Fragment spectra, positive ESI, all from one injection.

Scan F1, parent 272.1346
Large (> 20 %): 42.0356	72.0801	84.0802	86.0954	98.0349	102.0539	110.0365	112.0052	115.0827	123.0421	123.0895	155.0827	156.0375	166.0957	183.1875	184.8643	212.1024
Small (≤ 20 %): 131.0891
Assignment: Fragments with one fitting formula: 84.0802 C5H10N+, 72.0801 C4H10N+. Commonly read as 84.0802 (lysine or pipecolate immonium), though other structures fit. No formula scored well. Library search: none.

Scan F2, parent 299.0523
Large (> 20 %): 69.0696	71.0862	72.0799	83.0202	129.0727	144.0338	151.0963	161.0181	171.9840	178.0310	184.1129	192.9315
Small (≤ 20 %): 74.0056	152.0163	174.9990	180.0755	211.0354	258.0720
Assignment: Fragments with one fitting formula: 72.0799 C4H10N+, 71.0862 C5H11+, 69.0696 C5H9+. No formula scored well. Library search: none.

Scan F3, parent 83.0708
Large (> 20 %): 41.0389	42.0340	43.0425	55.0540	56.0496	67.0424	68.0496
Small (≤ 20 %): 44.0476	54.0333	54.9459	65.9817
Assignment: Fragments with one fitting formula: 55.0540 C4H7+. No formula scored well. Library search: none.

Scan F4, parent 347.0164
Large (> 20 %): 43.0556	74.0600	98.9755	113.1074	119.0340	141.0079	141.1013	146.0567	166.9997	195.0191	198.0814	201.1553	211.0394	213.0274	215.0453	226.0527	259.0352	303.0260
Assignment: Precursor loses CO2 to 303.0260. Fragments with one fitting formula: 113.1074 C6H13N2+, 74.0600 C3H8NO+. No formula scored well. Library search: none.

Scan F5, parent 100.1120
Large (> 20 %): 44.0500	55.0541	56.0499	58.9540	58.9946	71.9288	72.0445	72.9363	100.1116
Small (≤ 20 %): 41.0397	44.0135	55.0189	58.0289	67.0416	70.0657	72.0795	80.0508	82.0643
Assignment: Ion C6H14N+, likely [M+H]+ of C6H13N; structure open. Much of the strong signal is not assigned to this ion.

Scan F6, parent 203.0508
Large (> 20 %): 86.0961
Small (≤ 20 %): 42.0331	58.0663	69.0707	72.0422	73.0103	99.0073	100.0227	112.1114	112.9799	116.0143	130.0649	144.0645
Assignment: Fragments with one fitting formula: 130.0649 C9H8N+. No formula scored well. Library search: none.

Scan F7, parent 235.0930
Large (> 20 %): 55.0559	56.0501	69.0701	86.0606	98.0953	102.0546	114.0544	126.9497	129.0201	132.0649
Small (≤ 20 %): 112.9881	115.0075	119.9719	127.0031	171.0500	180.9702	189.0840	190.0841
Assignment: Tentatively Ethylenediaminetriacetic acid, O=C(O)CNCCN(CC(=O)O)CC(=O)O (C8H14N2O6, [M+H]+). Likely class: Carboxylic acids and derivatives.
Fragment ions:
  56.0501 C3H6N+
  69.0701 C5H9+
  86.0606 C4H8NO+
  98.0953 C6H12N+
  102.0546 C4H8NO2+
  114.0544 C5H8NO2+
  127.0031 C5H3O4+
  132.0649 C5H10NO3+
Ranked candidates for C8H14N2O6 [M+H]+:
  Ethylenediaminetriacetic acid, O=C(O)CNCCN(CC(=O)O)CC(=O)O: 0.70
  other: 0.30

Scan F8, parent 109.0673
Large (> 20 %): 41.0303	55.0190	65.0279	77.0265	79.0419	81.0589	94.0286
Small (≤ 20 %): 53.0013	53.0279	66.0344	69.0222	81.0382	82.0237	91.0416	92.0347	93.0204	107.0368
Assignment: No formula scored well. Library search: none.

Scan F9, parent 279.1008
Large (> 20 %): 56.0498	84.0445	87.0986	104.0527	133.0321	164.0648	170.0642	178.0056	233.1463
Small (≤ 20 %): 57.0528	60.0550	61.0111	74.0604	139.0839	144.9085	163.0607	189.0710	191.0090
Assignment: Tentatively gamma-Glutamylmethionine, CSCCC(NC(=O)CCC(N)C(=O)O)C(=O)O (C10H18N2O5S, [M+H]+).
Fragment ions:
  56.0498 C3H6N+
  61.0111 C2H5S+
  74.0604 C3H8NO+
  84.0445 C4H6NO+
  104.0527 C4H10NS+
  133.0321 C5H9O2S+
  163.0607 C6H11O5+
  170.0642 C8H12NOS+
Ranked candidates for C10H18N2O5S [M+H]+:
  gamma-Glutamylmethionine, CSCCC(NC(=O)CCC(N)C(=O)O)C(=O)O: 0.54
  Met-Glu, CSCCC(N)C(=O)NC(CCC(=O)O)C(=O)O: 0.04
  other: 0.42

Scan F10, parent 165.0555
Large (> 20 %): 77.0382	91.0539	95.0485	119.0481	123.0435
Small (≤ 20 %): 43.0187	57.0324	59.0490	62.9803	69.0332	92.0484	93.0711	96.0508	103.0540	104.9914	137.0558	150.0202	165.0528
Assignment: Fragments with one fitting formula: 103.0540 C8H7+, 91.0539 C7H7+, 77.0382 C6H5+, 59.0490 C3H7O+. Commonly read as 91.0539 (benzyl or tropylium), though other structures fit. No formula scored well. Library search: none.

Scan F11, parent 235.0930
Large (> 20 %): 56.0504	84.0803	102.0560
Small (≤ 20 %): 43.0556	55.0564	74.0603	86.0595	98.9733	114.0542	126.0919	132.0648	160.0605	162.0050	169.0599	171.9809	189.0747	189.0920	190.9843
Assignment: Precursor loses C2H5NO2 to 160.0605. Fragments with one fitting formula: 132.0648 C5H10NO3+, 114.0542 C5H8NO2+, 86.0595 C4H8NO+, 84.0803 C5H10N+, 74.0603 C3H8NO+. Commonly read as 84.0803 (lysine or pipecolate immonium), though other structures fit. No formula scored well. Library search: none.

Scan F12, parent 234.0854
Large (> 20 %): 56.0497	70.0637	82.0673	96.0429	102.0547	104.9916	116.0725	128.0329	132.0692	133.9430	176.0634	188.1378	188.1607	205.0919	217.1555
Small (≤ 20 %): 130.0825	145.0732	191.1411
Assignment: Fragments with one fitting formula: 102.0547 C4H8NO2+, 56.0497 C3H6N+. No formula scored well. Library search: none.

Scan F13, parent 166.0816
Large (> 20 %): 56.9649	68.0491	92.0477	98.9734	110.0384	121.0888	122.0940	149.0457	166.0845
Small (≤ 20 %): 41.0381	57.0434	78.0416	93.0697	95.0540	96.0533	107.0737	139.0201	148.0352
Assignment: Fragments with one fitting formula: 93.0697 C7H9+, 68.0491 C4H6N+, 41.0381 C3H5+. No formula scored well. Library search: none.

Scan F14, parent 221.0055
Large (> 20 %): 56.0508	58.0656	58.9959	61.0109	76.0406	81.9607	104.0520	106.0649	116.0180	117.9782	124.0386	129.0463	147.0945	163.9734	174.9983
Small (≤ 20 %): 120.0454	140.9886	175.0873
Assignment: No formula scored well. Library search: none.

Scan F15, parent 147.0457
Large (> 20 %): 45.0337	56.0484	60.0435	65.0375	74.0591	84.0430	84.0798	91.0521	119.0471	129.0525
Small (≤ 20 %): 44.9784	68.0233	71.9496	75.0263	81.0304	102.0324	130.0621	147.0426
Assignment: Fragments with one fitting formula: 45.0337 C2H5O+. No formula scored well. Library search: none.

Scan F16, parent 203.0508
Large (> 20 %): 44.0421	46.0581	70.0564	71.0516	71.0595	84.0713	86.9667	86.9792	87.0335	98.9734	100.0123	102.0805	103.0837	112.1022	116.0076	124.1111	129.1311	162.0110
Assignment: No formula scored well. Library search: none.

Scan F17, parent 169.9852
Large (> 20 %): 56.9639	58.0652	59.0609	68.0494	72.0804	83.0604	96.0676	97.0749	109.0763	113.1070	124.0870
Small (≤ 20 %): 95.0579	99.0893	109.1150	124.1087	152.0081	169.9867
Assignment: No formula scored well. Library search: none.

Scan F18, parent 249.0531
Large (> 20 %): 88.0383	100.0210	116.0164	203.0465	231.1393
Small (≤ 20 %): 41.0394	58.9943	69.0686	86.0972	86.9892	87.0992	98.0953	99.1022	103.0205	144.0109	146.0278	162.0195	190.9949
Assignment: Ion C8H13N2O5S+, likely [M+H]+ of C8H12N2O5S; structure open.
Fragment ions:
  41.0394 C3H5+
  58.9943 C2H3S+
  86.0972 C5H12N+
  86.9892 C3H3OS+
  88.0383 C3H6NO2+
  98.0953 C6H12N+
  100.0210 C4H6NS+
  103.0205 C4H7OS+
  116.0164 C4H6NOS+
  144.0109 C5H6NO2S+
  146.0278 C5H8NO2S+
Ranked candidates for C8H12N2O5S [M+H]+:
  CC1(C(=O)O)NC(C(=O)NCC(=O)O)CS1 (in silico): 0.10
  O=C(O)CNC(=O)C1CSCC(C(=O)O)N1 (in silico): 0.04
  other: 0.86

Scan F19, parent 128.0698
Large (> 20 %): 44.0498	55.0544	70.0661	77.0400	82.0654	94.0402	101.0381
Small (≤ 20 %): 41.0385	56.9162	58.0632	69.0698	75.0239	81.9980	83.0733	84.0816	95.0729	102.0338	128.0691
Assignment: Ion C6H10NO2+, likely [M+H]+ of C6H9NO2; structure open.

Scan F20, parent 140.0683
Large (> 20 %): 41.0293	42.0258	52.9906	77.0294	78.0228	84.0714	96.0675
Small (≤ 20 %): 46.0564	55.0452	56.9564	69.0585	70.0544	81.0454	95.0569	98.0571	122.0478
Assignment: Precursor loses C2H2O to 98.0571. Fragments with one fitting formula: 81.0454 C4H5N2+. No formula scored well. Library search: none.

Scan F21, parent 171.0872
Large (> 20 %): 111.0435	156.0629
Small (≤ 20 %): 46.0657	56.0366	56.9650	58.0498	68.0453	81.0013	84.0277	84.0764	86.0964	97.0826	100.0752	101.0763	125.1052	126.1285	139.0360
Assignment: The ion is C6H11N4O2+.

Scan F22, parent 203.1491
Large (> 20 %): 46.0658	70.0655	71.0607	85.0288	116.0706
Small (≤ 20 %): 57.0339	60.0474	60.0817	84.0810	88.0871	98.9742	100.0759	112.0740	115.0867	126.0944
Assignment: Ion C8H19N4O2+, likely [M+H]+ of C8H18N4O2; structure open.
Fragment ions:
  46.0658 C2H8N+
  57.0339 C3H5O+
  60.0817 C3H10N+
  70.0655 C4H8N+
  71.0607 C3H7N2+
  84.0810 C5H10N+
  85.0288 C4H5O2+
  88.0871 C3H10N3+
  100.0759 C5H10NO+
  116.0706 C5H10NO2+
Ranked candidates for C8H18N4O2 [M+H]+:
  Symmetric dimethylarginine, CN=C(NC)NCCCC(N)C(=O)O: 0.20
  other: 0.80

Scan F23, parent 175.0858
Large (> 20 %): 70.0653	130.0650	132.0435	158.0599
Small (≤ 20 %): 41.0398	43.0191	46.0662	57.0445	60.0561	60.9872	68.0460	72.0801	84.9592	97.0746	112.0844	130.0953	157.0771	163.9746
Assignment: Ion C10H11N2O+, likely [M+H]+ of C10H10N2O; structure open.
Fragment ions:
  57.0445 C2H5N2+
  70.0653 C4H8N+
  130.0650 C9H8N+
  132.0435 C8H6NO+
  158.0599 C10H8NO+

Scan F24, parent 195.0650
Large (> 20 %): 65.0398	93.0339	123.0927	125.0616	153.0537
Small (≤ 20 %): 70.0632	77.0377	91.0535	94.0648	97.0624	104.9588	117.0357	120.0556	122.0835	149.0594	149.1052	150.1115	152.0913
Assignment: Tentatively Vanillin acetate, COc1cc(C=O)ccc1OC(C)=O (C10H10O4, [M+H]+).

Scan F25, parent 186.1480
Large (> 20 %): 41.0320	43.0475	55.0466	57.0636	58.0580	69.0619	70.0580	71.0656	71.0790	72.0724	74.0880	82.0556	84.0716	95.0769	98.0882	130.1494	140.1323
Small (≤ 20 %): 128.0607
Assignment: Tentative composition C10H20NO2+. Much of the strong signal is not assigned to this ion.

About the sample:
Source: Homo sapiens
Instrument: 6545 Q-TOF LC/MS
Title: Metabolomics Workbench ST001753 - GNPS Modifying Chromatography Conditions for Improved Unknown Feature Identification in Untargeted Metabolomics
Accession: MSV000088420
